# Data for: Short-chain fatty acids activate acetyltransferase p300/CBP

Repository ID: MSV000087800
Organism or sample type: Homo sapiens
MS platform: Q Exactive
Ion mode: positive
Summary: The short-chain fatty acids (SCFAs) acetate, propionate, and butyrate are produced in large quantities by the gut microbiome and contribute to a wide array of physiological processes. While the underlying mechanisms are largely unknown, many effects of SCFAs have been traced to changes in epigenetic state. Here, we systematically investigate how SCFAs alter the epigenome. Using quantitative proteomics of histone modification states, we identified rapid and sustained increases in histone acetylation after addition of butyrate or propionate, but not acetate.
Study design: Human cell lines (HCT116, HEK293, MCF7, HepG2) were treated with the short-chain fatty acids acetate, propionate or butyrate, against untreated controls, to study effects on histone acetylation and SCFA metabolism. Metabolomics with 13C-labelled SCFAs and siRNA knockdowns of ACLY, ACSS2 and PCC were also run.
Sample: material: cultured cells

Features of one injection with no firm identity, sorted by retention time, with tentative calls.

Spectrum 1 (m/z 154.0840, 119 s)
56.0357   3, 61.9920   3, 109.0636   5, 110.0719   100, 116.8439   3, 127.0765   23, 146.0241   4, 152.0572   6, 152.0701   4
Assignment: Ion formula C6H13NNaO2+; adduct and structure open. Another ion of the same compound would help confirm this. Much of the strong signal is not assigned to this ion.

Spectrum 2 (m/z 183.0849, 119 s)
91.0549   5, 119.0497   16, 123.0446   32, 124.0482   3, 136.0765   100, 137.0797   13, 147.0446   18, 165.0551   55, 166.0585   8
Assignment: Likely Tyrosine, NC(Cc1ccc(O)cc1)C(=O)O (C9H11NO3, [M+H]+). Class: Carboxylic acids and derivatives. The selected precursor is its M+1 isotope peak.

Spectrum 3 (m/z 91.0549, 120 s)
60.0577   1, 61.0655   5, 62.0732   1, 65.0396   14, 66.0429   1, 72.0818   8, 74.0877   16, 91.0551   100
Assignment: Fragments with one fitting formula: 65.0396 C5H5+.
